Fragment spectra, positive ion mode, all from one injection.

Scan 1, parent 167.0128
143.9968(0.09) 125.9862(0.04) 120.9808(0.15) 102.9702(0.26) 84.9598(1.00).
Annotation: Reads as inorganic or metal-containing ion. Eluted at 3.3 min.

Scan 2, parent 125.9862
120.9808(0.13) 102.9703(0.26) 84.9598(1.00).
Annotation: Likely calcium adduct ion: CaC3H4NO2+. Eluted at 3.4 min.

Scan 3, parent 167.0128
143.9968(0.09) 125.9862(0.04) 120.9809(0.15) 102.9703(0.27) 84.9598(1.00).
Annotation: Reads as inorganic or metal-containing ion. Eluted at 3.4 min.

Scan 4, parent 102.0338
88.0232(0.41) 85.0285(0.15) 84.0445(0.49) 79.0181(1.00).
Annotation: No confident formula. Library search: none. Eluted at 3.4 min.

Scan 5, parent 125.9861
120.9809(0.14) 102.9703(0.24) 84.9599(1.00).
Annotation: Likely calcium adduct ion: CaC3H4NO2+. Eluted at 3.5 min.

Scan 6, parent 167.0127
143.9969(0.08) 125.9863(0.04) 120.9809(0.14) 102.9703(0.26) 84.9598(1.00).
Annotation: Reads as inorganic or metal-containing ion. Eluted at 3.5 min.

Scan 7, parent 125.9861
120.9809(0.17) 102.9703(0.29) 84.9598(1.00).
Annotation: Likely calcium adduct ion: CaC3H4NO2+. Eluted at 3.6 min.

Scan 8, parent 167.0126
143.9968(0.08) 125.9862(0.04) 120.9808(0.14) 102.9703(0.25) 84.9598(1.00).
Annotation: Reads as inorganic or metal-containing ion. Eluted at 3.6 min.

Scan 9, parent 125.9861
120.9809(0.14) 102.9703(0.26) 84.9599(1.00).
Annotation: Likely calcium adduct ion: CaC3H4NO2+. Eluted at 3.7 min.

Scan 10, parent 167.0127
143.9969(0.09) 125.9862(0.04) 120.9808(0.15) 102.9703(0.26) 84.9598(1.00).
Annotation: Reads as inorganic or metal-containing ion. Eluted at 3.7 min.

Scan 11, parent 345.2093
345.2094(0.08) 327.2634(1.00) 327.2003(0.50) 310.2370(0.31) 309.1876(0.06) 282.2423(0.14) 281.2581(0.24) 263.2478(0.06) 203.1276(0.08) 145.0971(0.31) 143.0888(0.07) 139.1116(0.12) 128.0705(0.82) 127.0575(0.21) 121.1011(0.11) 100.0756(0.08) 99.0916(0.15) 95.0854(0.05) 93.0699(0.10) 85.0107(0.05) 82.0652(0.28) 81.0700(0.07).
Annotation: Neutral losses: H2O to 327.2003. Small ions: 145.0971 C6H13N2O2+, 139.1116 C9H15O+, 128.0705 C6H10NO2+, 121.1011 C9H13+, 100.0756 C5H10NO+, 99.0916 C5H11N2+, 95.0854 C7H11+, 93.0699 C7H9+, 82.0652 C5H8N+, 81.0700 C6H9+. No confident formula. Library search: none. Eluted at 3.7 min.

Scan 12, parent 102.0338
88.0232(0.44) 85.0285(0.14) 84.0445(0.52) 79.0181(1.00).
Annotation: Best ion formula, uncertain: C7H4N+. Another ion of the same compound would help confirm this. Much of the strong signal is not assigned to this ion. Eluted at 3.8 min.

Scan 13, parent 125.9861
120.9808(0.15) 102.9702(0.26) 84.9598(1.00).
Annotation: Likely calcium adduct ion: CaC3H4NO2+. Eluted at 3.9 min.

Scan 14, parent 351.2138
351.2144(1.00) [C18H32NaO5+ (precursor)] 333.2035(0.22) [C18H30NaO4+ (loss of H2O)] 306.2399(0.12) 290.2451(0.04) 237.1098(0.01) [C11H18NaO4+] 202.1077(0.01) 193.1383(0.01) 123.1168(0.01) [C9H15+] 102.0914(0.02) 84.0808(0.02) 81.0699(0.01) [C6H9+].
Annotation: Best ion formula, uncertain: C18H32NaO5+. This scan alone may not settle the call. Eluted at 3.9 min.

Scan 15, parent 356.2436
320.2220(0.31) [C19H30NO3+ (loss of 2 H2O)] 302.2121(0.10) [C19H28NO2+ (loss of 3 H2O)] 295.2091(0.07) 294.2425(1.00) [C18H32NO2+ (loss of CH2O3)] 292.2268(0.14) [C18H30NO2+ (loss of CH2O2 + H2O)] 277.2174(0.10) 276.2318(0.65) [C18H30NO+ (loss of CH4O4)] 274.2165(0.14) [C18H28NO+ (loss of CH6O4)] 240.2325(0.11) [C15H30NO+] 222.1488(0.12) [C13H20NO2+] 202.1070(0.09) [C9H16NO4+] 165.1277(0.16) [C11H17O+] 156.1020(0.19) [C8H14NO2+] 147.1169(0.12) [C11H15+] 123.1166(0.13) [C9H15+] 119.0852(0.08) [C9H11+] 109.1014(0.09) [C8H13+] 107.0859(0.10) [C8H11+] 102.0912(0.10) [C5H12NO+] 95.0856(0.13) [C7H11+] 93.0699(0.10) [C7H9+] 81.0701(0.23) [C6H9+].
Annotation: Ion C19H34NO5+, likely [M+H]+ of C19H33NO5; structure open. Eluted at 3.9 min.

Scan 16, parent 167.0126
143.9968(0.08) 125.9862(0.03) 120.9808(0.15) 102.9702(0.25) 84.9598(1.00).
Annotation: Reads as inorganic or metal-containing ion. Eluted at 3.9 min.

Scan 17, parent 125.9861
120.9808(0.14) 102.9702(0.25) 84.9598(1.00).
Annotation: Likely calcium adduct ion: CaC3H4NO2+. Eluted at 4.0 min.

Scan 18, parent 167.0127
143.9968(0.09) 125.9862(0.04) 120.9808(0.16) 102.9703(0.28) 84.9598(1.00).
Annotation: Reads as inorganic or metal-containing ion. Eluted at 4.0 min.

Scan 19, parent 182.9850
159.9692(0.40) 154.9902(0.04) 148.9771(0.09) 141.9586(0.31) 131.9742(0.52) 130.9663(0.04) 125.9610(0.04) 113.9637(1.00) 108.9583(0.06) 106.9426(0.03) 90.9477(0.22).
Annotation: Reads as inorganic or metal-containing ion. Eluted at 4.0 min.

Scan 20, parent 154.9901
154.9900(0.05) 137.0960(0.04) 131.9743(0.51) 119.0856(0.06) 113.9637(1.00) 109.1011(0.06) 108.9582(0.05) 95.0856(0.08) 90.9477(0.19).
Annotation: Likely iron adduct ion: FeC4H7N2O+. Eluted at 4.1 min.

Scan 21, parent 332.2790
279.2313(1.00) [C18H31O2+ (loss of 2 H2O + NH3)] 261.2209(0.12) [C18H29O+ (loss of H9NO3)] 243.2104(0.07) [C18H27+ (loss of H11NO4)] 173.1323(0.04) [C13H17+] 165.1272(0.06) [C11H17O+] 163.1480(0.04) [C12H19+] 149.1323(0.04) [C11H17+] 147.1166(0.16) [C11H15+] 139.1115(0.09) [C9H15O+] 137.1323(0.06) [C10H17+] 135.1166(0.06) [C10H15+] 123.1166(0.12) [C9H15+] 121.1010(0.14) [C9H13+] 109.1011(0.16) [C8H13+] 107.0854(0.06) [C8H11+] 99.0803(0.21) [C6H11O+] 97.1011(0.04) [C7H13+] 95.0854(0.30) [C7H11+] 93.0698(0.09) [C7H9+] 83.0855(0.04) 81.0699(0.30) [C6H9+] 79.0543(0.05) [C6H7+].
Annotation: Ion C18H38NO4+, likely [M+NH4]+ of C18H34O4; structure open. Eluted at 4.1 min.

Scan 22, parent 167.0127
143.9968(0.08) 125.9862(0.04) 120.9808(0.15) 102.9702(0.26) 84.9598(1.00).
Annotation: Reads as inorganic or metal-containing ion. Eluted at 4.3 min.

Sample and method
Organism or sample type: Homo sapiens
Instrument: Q Exactive
Preparation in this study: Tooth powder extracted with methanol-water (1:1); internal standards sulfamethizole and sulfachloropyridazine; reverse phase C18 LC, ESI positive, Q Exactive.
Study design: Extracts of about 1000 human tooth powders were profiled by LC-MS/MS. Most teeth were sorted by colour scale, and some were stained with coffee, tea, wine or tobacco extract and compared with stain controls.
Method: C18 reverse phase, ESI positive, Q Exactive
Material: tooth powder
Clinical group: no disease reported
Extract: methanol-water (1:1)
Title: phase2 1000 teeth
Tags: Teeth, Stains
Repository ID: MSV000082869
